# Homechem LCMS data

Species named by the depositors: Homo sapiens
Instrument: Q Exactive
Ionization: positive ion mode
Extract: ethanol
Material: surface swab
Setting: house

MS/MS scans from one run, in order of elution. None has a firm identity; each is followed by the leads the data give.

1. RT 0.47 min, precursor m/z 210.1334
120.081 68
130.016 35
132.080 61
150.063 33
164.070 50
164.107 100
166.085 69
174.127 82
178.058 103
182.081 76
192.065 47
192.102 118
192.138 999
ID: Ion formula C8H20NO5+; adduct and structure open. Another ion of the same compound would help confirm this. Some main peaks are unassigned, so the spectrum may be mixed.

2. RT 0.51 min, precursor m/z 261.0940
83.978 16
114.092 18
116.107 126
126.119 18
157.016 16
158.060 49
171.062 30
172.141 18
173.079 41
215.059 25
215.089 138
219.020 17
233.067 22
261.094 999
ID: Neutral losses: CH2O2 to 215.089.

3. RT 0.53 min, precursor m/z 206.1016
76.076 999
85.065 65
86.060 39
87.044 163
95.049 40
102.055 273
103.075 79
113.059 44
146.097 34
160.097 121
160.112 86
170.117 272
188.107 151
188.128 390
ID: Tentative composition C8H16NO5+. Estimated probability 0.51.
Assigned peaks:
76.076 C3H10NO+
85.065 C5H9O+
87.044 C4H7O2+
95.049 C6H7O+
102.055 C4H8NO2+
103.075 C5H11O2+
113.059 C6H9O2+ (loss of C2H7NO3)
160.097 C7H14NO3+ (loss of CH2O2)

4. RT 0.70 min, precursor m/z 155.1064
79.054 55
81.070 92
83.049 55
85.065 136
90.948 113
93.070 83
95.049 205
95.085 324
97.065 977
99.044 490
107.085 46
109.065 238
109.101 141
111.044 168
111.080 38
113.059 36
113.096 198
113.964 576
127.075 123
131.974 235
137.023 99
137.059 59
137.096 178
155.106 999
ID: C9H15O2+; most likely C9H14O2 as [M+H]+. No structure assigned. Estimated probability 0.85.
Assigned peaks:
79.054 C6H7+ (loss of C3H8O2)
81.070 C6H9+ (loss of C3H6O2)
83.049 C5H7O+ (loss of C4H8O)
85.065 C5H9O+ (loss of C4H6O)
93.070 C7H9+ (loss of C2H6O2)
95.049 C6H7O+ (loss of C3H8O)
95.085 C7H11+ (loss of C2H4O2)
97.065 C6H9O+ (loss of C3H6O)
99.044 C5H7O2+ (loss of C4H8)
107.085 C8H11+ (loss of CH4O2)
109.065 C7H9O+ (loss of C2H6O)
109.101 C8H13+ (loss of CH2O2)
111.044 C6H7O2+ (loss of C3H8)
113.096 C7H13O+ (loss of C2H2O)
127.075 C7H11O2+ (loss of C2H4)
137.096 C9H13O+ (loss of H2O)
155.106 C9H15O2+ precursor

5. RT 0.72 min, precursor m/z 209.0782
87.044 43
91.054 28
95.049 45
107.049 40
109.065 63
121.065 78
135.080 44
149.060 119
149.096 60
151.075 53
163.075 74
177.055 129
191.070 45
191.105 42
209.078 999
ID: C9H14NaO4+; most likely C9H14O4 as [M+Na]+. No structure assigned. Another ion of the same compound would help confirm this. Estimated probability 0.89.
Assigned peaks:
87.044 C4H7O2+
91.054 C7H7+
95.049 C6H7O+
107.049 C7H7O+
109.065 C7H9O+
121.065 C8H9O+ (loss of CH5NaO3)
135.080 C9H11O+ (loss of H3NaO3)
149.060 C9H9O2+ (loss of H5NaO2)
151.075 C9H11O2+ (loss of H3NaO2)
209.078 C9H14NaO4+ precursor

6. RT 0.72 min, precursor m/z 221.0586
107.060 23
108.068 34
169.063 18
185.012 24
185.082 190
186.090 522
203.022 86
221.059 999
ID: C10H10ClN4+; most likely C10H9ClN4 as [M+H]+. No structure assigned. This scan alone may not settle the call. Estimated probability 0.91.
Possible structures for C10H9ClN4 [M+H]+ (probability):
4-N-(6-chloropyridazin-3-yl)benzene-1,4-diamine, Nc1ccc(Nc2ccc(Cl)nn2)cc1 (26%)
4-N-(5-chloropyrimidin-2-yl)benzene-1,4-diamine, Nc1ccc(Nc2ncc(Cl)cn2)cc1 (4%)
Nc1ccc(Nc2nccc(Cl)n2)cc1 (in silico) (3%)
something else (67%)
Assigned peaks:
107.060 C6H7N2+
185.082 C10H9N4+ (loss of HCl)
186.090 C10H10N4+•
221.059 C10H10ClN4+ precursor

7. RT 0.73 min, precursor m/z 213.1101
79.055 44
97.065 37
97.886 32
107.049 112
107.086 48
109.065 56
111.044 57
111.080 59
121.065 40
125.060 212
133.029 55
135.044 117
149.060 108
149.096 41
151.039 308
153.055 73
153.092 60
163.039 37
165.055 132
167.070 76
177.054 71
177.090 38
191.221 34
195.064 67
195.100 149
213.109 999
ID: Tentative composition C9H18NaO4+. This spectrum alone may not be enough to confirm it.

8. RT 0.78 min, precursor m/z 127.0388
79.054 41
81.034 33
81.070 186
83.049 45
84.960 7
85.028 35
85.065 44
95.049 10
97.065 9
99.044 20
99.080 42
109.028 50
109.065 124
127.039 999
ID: Tentative composition C6H7O3+. This spectrum alone may not be enough to confirm it.

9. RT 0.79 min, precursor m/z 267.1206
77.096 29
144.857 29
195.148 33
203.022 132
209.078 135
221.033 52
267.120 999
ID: Tentative composition C12H20NaO5+. This scan alone may not settle the call.

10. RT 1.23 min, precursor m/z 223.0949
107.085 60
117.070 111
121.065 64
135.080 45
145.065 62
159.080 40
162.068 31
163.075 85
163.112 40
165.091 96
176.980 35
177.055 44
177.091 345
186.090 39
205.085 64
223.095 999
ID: Tentative composition C10H16NaO4+. This scan alone may not settle the call.

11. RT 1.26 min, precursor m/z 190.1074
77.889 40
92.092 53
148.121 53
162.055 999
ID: Tentative composition C8H16NO4+. Some main peaks are unassigned, so the spectrum may be mixed.

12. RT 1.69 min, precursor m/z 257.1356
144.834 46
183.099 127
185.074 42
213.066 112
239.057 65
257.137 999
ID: Ion formula C11H22NaO5+; adduct and structure open. This scan alone may not settle the call.

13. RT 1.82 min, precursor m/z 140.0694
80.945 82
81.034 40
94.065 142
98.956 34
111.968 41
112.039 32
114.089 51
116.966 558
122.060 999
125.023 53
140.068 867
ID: Neutral losses: H2O to 122.060, CH2O2 to 94.065. Fragments with one fitting formula: 122.060 C7H8NO+, 94.065 C6H8N+.

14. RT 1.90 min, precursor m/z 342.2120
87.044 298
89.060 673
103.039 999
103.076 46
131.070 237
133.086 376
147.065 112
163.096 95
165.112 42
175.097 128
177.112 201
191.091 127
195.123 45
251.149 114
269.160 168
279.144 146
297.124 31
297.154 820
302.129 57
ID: Tentatively CCOC(=O)COCCOCCOCCOCCOCCO or a related isomer (C14H28O8, [M+NH4]+). Estimated probability 0.51.
Possible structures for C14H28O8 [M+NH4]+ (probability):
CCOC(=O)COCCOCCOCCOCCOCCO (42%)
something else (58%)
Assigned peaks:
87.044 C4H7O2+
89.060 C4H9O2+
103.039 C4H7O3+
103.076 C5H11O2+
131.070 C6H11O3+
133.086 C6H13O3+
147.065 C6H11O4+
163.096 C7H15O4+
165.112 C7H17O4+
175.097 C8H15O4+
177.112 C8H17O4+
195.123 C8H19O5+
251.149 C11H23O6+ (loss of C3H9NO2)
269.160 C11H25O7+ (loss of C3H7NO)
279.144 C12H23O7+ (loss of C2H9NO)
297.154 C12H25O8+ (loss of C2H7N)

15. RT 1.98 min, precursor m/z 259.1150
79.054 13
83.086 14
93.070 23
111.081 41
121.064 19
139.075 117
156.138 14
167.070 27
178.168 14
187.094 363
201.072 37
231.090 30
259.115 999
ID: Tentative composition C10H20NaO6+. Another ion of the same compound would help confirm this. Estimated probability 0.82.
Assigned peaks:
93.070 C7H9+
111.081 C7H11O+
121.064 C8H9O+
139.075 C8H11O2+
167.070 C9H11O3+ (loss of CH9NaO3)
187.094 C7H16NaO4+ (loss of C3H4O2)
201.072 C7H14NaO5+ (loss of C3H6O)
259.115 C10H20NaO6+ precursor

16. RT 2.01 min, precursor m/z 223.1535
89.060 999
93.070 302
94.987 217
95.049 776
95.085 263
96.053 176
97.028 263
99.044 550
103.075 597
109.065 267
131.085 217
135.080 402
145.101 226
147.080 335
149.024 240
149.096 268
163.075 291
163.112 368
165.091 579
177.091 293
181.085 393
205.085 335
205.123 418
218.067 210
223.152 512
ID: C10H23O5+; most likely C10H22O5 as [M+H]+. No structure assigned.

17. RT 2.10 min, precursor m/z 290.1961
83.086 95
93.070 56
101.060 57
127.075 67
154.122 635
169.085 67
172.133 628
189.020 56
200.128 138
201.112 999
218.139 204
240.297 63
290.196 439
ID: C14H28NO5+; most likely C14H27NO5 as [M+H]+. No structure assigned. Class: Carboxylic acids and derivatives. Estimated probability 0.77.
Assigned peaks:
83.086 C6H11+
93.070 C7H9+
101.060 C5H9O2+
127.075 C7H11O2+
154.122 C9H16NO+
172.133 C9H18NO2+
200.128 C10H18NO3+ (loss of C4H10O2)
201.112 C10H17O4+ (loss of C4H11NO)
218.139 C10H20NO4+ (loss of C4H8O)
290.196 C14H28NO5+ precursor

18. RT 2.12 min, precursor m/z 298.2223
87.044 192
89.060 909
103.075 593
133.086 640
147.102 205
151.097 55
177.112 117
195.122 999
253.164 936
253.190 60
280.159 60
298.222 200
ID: Tentative composition C13H32NO6+. Estimated probability 0.61.
Assigned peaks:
87.044 C4H7O2+
89.060 C4H9O2+
103.075 C5H11O2+
133.086 C6H13O3+
147.102 C7H15O3+
151.097 C6H15O4+
195.122 C8H19O5+
253.164 C11H25O6+ (loss of C2H7N)
298.222 C13H32NO6+ precursor

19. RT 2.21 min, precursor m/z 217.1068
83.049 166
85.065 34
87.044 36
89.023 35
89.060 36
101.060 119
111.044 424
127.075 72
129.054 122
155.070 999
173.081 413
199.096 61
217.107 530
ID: Tentatively Lactone G (AA-DEG), O=C1CCCCC(=O)OCCOCCO1 (C10H16O5, [M+H]+). Estimated probability 0.55.
Possible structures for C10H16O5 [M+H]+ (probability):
Lactone G (AA-DEG), O=C1CCCCC(=O)OCCOCCO1 (55%)
something else (45%)
Assigned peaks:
83.049 C5H7O+
101.060 C5H9O2+
111.044 C6H7O2+
127.075 C7H11O2+ (loss of C3H6O3)
129.054 C6H9O3+ (loss of C4H8O2)
155.070 C8H11O3+ (loss of C2H6O2)
173.081 C8H13O4+ (loss of C2H4O)
199.096 C10H15O4+ (loss of H2O)
217.107 C10H17O5+ precursor
